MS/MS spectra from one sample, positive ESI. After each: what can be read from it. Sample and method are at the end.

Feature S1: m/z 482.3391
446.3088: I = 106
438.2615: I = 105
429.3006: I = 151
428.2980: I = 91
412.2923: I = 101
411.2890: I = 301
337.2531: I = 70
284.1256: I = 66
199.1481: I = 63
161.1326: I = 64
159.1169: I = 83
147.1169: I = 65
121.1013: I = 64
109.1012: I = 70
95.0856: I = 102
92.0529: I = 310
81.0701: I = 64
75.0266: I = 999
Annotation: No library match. No formula scored well. By mass alone: 161.1326 C12H17+, 159.1169 C12H15+, 147.1169 C11H15+, 109.1012 C8H13+, 95.0856 C7H11+, 81.0701 C6H9+. RT = 243 s

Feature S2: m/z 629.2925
629.2947: I = 265 precursor
382.1494: I = 140
381.1423: I = 336
339.1313: I = 56
327.1314: I = 70
325.1523: I = 61
314.1550: I = 153
313.1517: I = 999
295.1414: I = 120
202.0838: I = 111 C10H13NNaO2+
188.0683: I = 54 C9H11NNaO2+
177.0542: I = 40 C10H9O3+
171.0655: I = 41 C8H11O4+
147.0654: I = 46 C6H11O4+
147.0442: I = 67 C9H7O2+
Annotation: Likely formula C33H42N4O7 ([M+Na]+, ion C33H42N4NaO7+). Class: Tetrapyrroles and derivatives. Confidence 0.83. RT = 233 s

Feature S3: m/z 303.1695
303.1696: I = 999 precursor
287.1386: I = 45 C16H19N2O3+ loss of CH4
285.1588: I = 40 C17H21N2O2+ loss of H2O
244.1526: I = 194
243.1492: I = 939 C15H19N2O+ loss of C2H4O2
230.1416: I = 53
180.1020: I = 88 C10H14NO2+
166.0864: I = 140 C9H12NO2+
148.0757: I = 65 C9H10NO+
124.0758: I = 63 C7H10NO+
Annotation: Tentatively CCC1=C(C)C(=O)NC1=Cc1[nH]c(C)c(CCC(=O)O)c1C or a related isomer (C17H22N2O3, [M+H]+). Class: Tetrapyrroles and derivatives. Confidence 0.52. RT = 236 s.
Possible structures for C17H22N2O3 [M+H]+ (probability): CCC1=C(C)C(=O)NC1=Cc1[nH]c(C)c(CCC(=O)O)c1C (15%) | CCC1=C(CC)C(=Cc2[nH]cc(CCC(=O)O)c2C)NC1=O (5%) | CCC1=C(C)C(=O)NC1=Cc1cc(C)c(CCCC(=O)O)[nH]1 (4%) | something else (76%)

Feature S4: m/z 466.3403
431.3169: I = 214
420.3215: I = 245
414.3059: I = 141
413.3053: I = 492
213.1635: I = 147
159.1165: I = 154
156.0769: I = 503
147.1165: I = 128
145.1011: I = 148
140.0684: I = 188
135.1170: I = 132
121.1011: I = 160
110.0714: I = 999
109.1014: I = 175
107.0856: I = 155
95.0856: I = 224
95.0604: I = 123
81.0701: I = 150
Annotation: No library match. No formula scored well. By mass alone: 159.1165 C12H15+, 147.1165 C11H15+, 145.1011 C11H13+, 135.1170 C10H15+, 109.1014 C8H13+, 107.0856 C8H11+, 95.0856 C7H11+, 95.0604 C5H7N2+, 81.0701 C6H9+. RT = 232 s

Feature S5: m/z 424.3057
389.2689: I = 242 C24H37O4+ loss of H2O + NH3
372.2621: I = 136
371.2583: I = 450 C24H35O3+ loss of 2 H2O + NH3
354.2511: I = 270
353.2478: I = 999 C24H33O2+ loss of H9NO3
336.2408: I = 120
335.2368: I = 420 C24H31O+ loss of H11NO4
317.2262: I = 159
271.1692: I = 232
253.1589: I = 125
245.1537: I = 145
243.1381: I = 110
235.1479: I = 107
159.1171: I = 105 C12H15+
145.1011: I = 115 C11H13+
121.1013: I = 106
107.0855: I = 103 C8H11+
95.0857: I = 145 C7H11+
Annotation: [M+NH4]+ of C24H38O5; best candidate, uncertain: 7-Ketodeoxycholic acid, CC(CCC(=O)O)C1CCC2C3C(=O)CC4CC(O)CCC4(C)C3CC(O)C12C. Class: Steroids and steroid derivatives. Confidence 0.65. RT = 240 s.
Possible structures for C24H38O5 [M+NH4]+ (probability): 7-Ketodeoxycholic acid, CC(CCC(=O)O)C1CCC2C3C(=O)CC4CC(O)CCC4(C)C3CC(O)C12C (65%) | something else (35%)

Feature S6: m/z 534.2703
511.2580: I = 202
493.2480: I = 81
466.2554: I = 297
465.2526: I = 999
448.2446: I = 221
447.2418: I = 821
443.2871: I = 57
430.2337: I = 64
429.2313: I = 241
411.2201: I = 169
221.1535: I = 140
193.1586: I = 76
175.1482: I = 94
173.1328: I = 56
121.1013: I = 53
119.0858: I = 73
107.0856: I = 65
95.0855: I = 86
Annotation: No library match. No formula scored well. By mass alone: 173.1328 C13H17+, 119.0858 C9H11+, 107.0856 C8H11+, 95.0855 C7H11+. RT = 235 s

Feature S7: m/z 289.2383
257.0810: I = 804
253.2162: I = 545 C16H29O2+ loss of 2 H2O
235.2057: I = 803 C16H27O+ loss of 3 H2O
217.1953: I = 894 C16H25+ loss of H8O4
161.1324: I = 408
147.1169: I = 424 C11H15+
135.1168: I = 636 C10H15+
133.1013: I = 425
121.1013: I = 717
111.1169: I = 453 C8H15+
109.1014: I = 629 C8H13+
97.1013: I = 999 C7H13+
95.0856: I = 960 C7H11+
93.0700: I = 780 C7H9+
83.0857: I = 786 C6H11+
81.0702: I = 837 C6H9+
69.0703: I = 981 C5H9+
67.0546: I = 383 C5H7+
Annotation: Likely formula C16H32O4 ([M+H]+, ion C16H33O4+). Class: Fatty Acyls. Confidence 1.00. RT = 236 s.
Possible structures for C16H32O4 [M+H]+ (probability): 10,16-dihydroxyhexadecanoic acid, O=C(O)CCCCCCCCC(O)CCCCCCO (13%) | 9,16-dihydroxy-palmitic acid, O=C(O)CCCCCCCC(O)CCCCCCCO (5%) | 11,16-dihydroxyhexadecanoic acid, O=C(O)CCCCCCCCCC(O)CCCCCO (3%) | something else (79%)

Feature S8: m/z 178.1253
178.1227: I = 999 precursor
120.0525: I = 41
119.0492: I = 472 C8H7O+ loss of C3H9N
91.0543: I = 109 C7H7+ loss of C4H9NO
58.0656: I = 193 C3H8N+
Annotation: Likely formula C11H15NO ([M+H]+, ion C11H16NO+). Confidence 0.90. RT = 238 s

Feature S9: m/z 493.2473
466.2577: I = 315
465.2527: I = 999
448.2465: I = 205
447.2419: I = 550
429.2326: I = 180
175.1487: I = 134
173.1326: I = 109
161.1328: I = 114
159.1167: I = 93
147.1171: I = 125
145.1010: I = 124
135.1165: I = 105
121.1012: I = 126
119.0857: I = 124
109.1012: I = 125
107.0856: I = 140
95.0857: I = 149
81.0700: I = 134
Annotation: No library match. No formula scored well. Losses from the precursor: CO to 465.2527, CH2O2 to 447.2419, CH2O2 + H2O to 429.2326. By mass alone: 173.1326 C13H17+, 161.1328 C12H17+, 159.1167 C12H15+, 147.1171 C11H15+, 145.1010 C11H13+, 135.1165 C10H15+, 119.0857 C9H11+, 109.1012 C8H13+, 107.0856 C8H11+, 95.0857 C7H11+, 81.0700 C6H9+. RT = 237 s

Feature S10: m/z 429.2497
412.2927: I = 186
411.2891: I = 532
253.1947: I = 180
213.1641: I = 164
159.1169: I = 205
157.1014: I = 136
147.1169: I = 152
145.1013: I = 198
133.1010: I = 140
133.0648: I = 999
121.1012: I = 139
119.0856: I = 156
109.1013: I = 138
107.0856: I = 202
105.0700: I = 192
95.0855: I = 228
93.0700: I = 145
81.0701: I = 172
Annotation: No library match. No formula scored well. By mass alone: 159.1169 C12H15+, 157.1014 C12H13+, 147.1169 C11H15+, 145.1013 C11H13+, 119.0856 C9H11+, 109.1013 C8H13+, 107.0856 C8H11+, 105.0700 C8H9+, 95.0855 C7H11+, 93.0700 C7H9+, 81.0701 C6H9+. RT = 242 s

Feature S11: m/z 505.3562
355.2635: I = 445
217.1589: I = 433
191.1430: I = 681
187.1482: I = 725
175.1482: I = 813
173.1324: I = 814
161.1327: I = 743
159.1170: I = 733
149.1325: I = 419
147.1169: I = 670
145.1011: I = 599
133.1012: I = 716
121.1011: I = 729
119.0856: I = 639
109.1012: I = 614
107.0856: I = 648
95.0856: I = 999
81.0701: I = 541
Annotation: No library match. Formula candidates: C27H53O6S+ (100% of fragment height). By mass alone: 173.1324 C13H17+, 161.1327 C12H17+, 159.1170 C12H15+, 149.1325 C11H17+, 147.1169 C11H15+, 145.1011 C11H13+, 119.0856 C9H11+, 109.1012 C8H13+, 107.0856 C8H11+, 95.0856 C7H11+, 81.0701 C6H9+. RT = 242 s

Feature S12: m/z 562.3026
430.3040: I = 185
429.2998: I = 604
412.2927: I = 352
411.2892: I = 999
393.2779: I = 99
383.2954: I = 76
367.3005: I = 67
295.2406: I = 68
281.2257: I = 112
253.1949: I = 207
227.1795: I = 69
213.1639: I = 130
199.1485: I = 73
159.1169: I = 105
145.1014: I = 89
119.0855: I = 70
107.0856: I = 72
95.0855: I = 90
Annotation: The ion is C27H48NO9S+. RT = 242 s

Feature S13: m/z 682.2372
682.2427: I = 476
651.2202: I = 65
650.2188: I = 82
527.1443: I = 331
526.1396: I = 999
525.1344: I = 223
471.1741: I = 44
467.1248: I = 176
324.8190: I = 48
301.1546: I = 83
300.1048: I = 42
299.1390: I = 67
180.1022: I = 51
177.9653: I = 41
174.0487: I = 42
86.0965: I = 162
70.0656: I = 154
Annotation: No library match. No formula scored well. By mass alone: 86.0965 C5H12N+, 70.0656 C4H8N+. RT = 243 s

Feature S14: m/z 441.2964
191.1432: I = 267 C13H19O+
175.1482: I = 504 C13H19+
173.1327: I = 315 C13H17+
163.1482: I = 999 C12H19+
161.1328: I = 247 C12H17+
159.1171: I = 232 C12H15+
149.1327: I = 246 C11H17+
147.1170: I = 236 C11H15+
135.1166: I = 233 C10H15+
133.1012: I = 272
121.1012: I = 396
119.0856: I = 276 C9H11+
109.1012: I = 260 C8H13+
107.0856: I = 393 C8H11+
105.0699: I = 244 C8H9+
95.0856: I = 425 C7H11+
93.0700: I = 278 C7H9+
81.0701: I = 447 C6H9+
Annotation: Likely formula C28H40O4 ([M+H]+, ion C28H41O4+). Confidence 0.83. RT = 241 s

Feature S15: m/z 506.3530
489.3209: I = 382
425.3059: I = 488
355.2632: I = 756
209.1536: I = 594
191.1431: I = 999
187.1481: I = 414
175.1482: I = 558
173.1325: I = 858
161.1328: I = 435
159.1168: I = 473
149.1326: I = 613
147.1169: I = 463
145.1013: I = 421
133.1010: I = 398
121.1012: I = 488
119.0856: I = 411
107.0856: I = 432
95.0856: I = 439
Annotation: Best ion formula, uncertain: C30H49O6+. What was isolated is the M+1 isotope of that ion. Confidence 0.72. RT = 237 s

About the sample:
Species: Mus musculus
Acquired on: Q Exactive
Study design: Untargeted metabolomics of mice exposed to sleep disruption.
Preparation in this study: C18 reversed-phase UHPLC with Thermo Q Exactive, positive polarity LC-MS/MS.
Strain: C57BL/6N
Method: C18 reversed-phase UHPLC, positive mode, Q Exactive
Treatment: sleep disruption (group not specified)
Project: ONR MouseStudy
MassIVE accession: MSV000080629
